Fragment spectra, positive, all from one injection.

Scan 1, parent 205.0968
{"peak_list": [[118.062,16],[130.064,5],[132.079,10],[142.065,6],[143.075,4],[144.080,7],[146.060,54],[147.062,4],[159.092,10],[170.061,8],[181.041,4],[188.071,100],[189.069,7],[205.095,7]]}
Best ion formula, uncertain: C11H13N2O2+. A better scan would help confirm this. RT 82 s.

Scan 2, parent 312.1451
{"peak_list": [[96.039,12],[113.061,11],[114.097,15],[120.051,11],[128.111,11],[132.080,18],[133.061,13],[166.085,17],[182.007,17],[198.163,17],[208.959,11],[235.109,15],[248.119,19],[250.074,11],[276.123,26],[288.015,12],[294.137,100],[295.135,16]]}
Best ion formula, uncertain: C15H22NO6+. A better scan would help confirm this. RT 88 s.

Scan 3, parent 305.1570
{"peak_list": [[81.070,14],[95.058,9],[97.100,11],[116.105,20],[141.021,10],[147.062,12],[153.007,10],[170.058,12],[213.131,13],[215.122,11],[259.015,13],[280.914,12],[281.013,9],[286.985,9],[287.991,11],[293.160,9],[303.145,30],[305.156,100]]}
Best ion formula, uncertain: C12H26NaO7+. Another ion of the same compound would help confirm this. RT 91 s.

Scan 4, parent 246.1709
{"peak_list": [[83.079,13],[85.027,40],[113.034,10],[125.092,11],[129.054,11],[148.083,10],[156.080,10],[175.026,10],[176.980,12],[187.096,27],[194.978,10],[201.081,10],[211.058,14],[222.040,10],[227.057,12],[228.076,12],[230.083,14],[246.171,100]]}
Mass differences fit C3H9N to 187.096. By mass alone: 129.054 C6H9O3+. RT 84 s.

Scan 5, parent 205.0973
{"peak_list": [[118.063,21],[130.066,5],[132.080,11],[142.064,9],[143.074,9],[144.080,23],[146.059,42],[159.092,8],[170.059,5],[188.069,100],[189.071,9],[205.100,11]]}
Composition C11H13N2O2+; not identified further. A better scan would help confirm this. RT 86 s.

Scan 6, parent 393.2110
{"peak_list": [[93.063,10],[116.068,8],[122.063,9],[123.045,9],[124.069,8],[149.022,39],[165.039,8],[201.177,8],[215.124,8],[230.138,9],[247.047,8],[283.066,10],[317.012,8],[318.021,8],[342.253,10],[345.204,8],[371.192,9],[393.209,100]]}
By mass alone: 149.022 C8H5O3+. Possible markers: 149.022 (phthalate). RT 81 s.

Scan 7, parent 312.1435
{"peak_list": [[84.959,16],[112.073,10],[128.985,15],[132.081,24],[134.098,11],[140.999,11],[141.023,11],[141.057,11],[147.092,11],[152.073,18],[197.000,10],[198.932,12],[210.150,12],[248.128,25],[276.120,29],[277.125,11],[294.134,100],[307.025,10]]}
Best ion formula, uncertain: C15H22NO6+. A better scan would help confirm this. RT 90 s.

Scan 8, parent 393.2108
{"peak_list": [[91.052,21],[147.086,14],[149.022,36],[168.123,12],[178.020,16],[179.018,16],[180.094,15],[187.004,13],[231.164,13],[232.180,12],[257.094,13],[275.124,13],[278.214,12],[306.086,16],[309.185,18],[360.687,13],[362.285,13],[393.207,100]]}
By mass alone: 168.123 C7H14N5+. RT 86 s.

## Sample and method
Sample origin: Homo sapiens
MS platform: maXis
Sample: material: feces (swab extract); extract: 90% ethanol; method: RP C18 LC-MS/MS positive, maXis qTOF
Study: AMG 500 antibiotics 09222016
